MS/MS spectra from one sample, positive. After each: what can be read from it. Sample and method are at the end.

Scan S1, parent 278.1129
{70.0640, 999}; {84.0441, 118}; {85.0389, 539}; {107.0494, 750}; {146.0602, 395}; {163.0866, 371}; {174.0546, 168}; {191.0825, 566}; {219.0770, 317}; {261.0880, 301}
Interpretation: Ion C13H16N3O4+, likely [M+H]+ of C13H15N3O4; structure open. Elutes at 267 s.
Possible structures (probability): NC(=O)CC1NC(=O)C(Cc2ccc(O)cc2)NC1=O as [M+H]+ (in silico) 0.15; CC(=O)N1CC(=O)NC(=Cc2ccc(O)cc2)C1=O as [M+NH4]+ 0.06; not listed 0.79
Annotated peaks: 261.0880 C13H13N2O4+; 219.0770 C11H11N2O3+; 191.0825 C10H11N2O2+; 174.0546 C10H8NO2+; 163.0866 C9H11N2O+; 146.0602 C9H8NO+; 107.0494 C7H7O+; 85.0389 C3H5N2O+; 84.0441 C4H6NO+

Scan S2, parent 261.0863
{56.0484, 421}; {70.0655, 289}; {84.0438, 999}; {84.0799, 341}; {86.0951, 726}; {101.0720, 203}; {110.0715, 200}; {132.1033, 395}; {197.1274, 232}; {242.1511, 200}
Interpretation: Ion formula probably C13H13N2O4+. This ion alone may not settle the call. Elutes at 268 s.

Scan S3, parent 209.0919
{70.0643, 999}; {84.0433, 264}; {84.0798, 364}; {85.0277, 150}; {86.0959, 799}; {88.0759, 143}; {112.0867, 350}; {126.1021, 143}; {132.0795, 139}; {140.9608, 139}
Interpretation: Ion formula probably C10H13N2O3+. This scan alone may not settle the call. Elutes at 272 s.

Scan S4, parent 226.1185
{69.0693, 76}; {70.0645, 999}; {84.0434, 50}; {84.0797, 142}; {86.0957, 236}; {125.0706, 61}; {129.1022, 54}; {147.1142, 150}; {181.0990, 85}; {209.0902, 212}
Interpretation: Ion formula probably C10H16N3O3+. Elutes at 272 s.
Possible structures for C10H15N3O3 [M+H]+ (probability): 5-oxo-N-(pyrrolidine-2-carbonyl)pyrrolidine-2-carboxamide, O=C1CCC(C(=O)NC(=O)C2CCCN2)N1 0.24; not listed 0.76
Annotated peaks: 129.1022 C6H13N2O+; 125.0706 C6H9N2O+; 86.0957 C5H12N+; 70.0645 C4H8N+; 69.0693 C5H9+

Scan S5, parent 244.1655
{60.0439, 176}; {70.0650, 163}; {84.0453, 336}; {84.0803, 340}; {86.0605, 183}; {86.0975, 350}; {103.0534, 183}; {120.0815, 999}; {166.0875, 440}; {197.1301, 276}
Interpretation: Ion formula probably C11H22N3O3+. This scan alone may not settle the call. Elutes at 272 s.
Annotated peaks: 120.0815 C8H10N+; 103.0534 C8H7+; 86.0605 C4H8NO+; 84.0803 C5H10N+; 84.0453 C4H6NO+; 70.0650 C4H8N+; 60.0439 C2H6NO+

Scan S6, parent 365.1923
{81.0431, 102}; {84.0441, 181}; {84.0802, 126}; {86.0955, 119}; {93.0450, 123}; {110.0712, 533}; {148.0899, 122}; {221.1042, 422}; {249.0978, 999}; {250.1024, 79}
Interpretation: Ion formula probably C16H25N6O4+. Elutes at 273 s.
Possible structures for C16H24N6O4 [M+H]+ (probability): CC(C)C(NC(=O)C(Cc1cnc[nH]1)NC(=O)C1CCC(=O)N1)C(N)=O 0.21; CCCC(NC(=O)C(Cc1cnc[nH]1)NC(=O)C1CCC(=O)N1)C(N)=O 0.08; NC(O)C1CCCN1C(=O)C(Cc1cnc[nH]1)NC(=O)C1CCC(=O)N1 0.08; NC(=O)CCCCNC(=O)C(Cc1cnc[nH]1)NC(=O)C1CCC(=O)N1 0.03; not listed 0.60
Annotated peaks: 249.0978 C11H13N4O3+; 221.1042 C10H13N4O2+; 110.0712 C5H8N3+; 93.0450 C5H5N2+; 84.0802 C5H10N+; 84.0441 C4H6NO+

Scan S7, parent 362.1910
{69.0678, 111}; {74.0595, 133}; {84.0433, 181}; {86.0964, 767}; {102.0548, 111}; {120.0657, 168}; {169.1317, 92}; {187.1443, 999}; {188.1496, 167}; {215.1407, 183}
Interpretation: Tentatively Thr-Ile-Glu, CCC(C)C(NC(=O)C(N)C(C)O)C(=O)NC(CCC(=O)O)C(=O)O or a related isomer (C15H27N3O7, [M+H]+). Elutes at 273 s.
Possible structures for C15H27N3O7 [M+H]+ (probability): Thr-Ile-Glu, CCC(C)C(NC(=O)C(N)C(C)O)C(=O)NC(CCC(=O)O)C(=O)O 0.41; not listed 0.59
Annotated peaks: 215.1407 C13H17N3+•; 187.1443 C9H19N2O2+; 120.0657 C4H10NO3+; 102.0548 C4H8NO2+; 86.0964 C5H12N+; 74.0595 C3H8NO+

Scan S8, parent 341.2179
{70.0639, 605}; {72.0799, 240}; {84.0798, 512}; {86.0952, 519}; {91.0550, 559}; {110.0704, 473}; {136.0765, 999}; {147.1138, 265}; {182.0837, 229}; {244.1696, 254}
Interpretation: Ion C16H29N4O4+, likely [M+H]+ of C16H28N4O4; structure open. This scan alone may not settle the call. Elutes at 275 s.
Possible structures for C16H28N4O4 [M+H]+ (probability): Pro-Lys-Pro, NCCCCC(NC(=O)C1CCCN1)C(=O)N1CCCC1C(=O)O 0.25; prolylprolyllysine, NCCCCC(NC(=O)C1CCCN1C(=O)C1CCCN1)C(=O)O 0.25; Lys-Pro-Pro, NCCCCC(N)C(=O)N1CCCC1C(=O)N1CCCC1C(=O)O 0.06; not listed 0.44
Annotated peaks: 244.1696 C14H20N4+•; 182.0837 C12H10N2+•; 147.1138 C6H15N2O2+; 136.0765 C8H10NO+; 110.0704 C5H8N3+; 91.0550 C7H7+; 72.0799 C4H10N+

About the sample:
Organism: Pseudomonas aeruginosa
MS platform: timsTOF Pro
Medium: LB medium
Material: bacterial cell pellet
Strain: isolate MHH17767
Extract: methanol
Time: grown to OD600 about 2
Method: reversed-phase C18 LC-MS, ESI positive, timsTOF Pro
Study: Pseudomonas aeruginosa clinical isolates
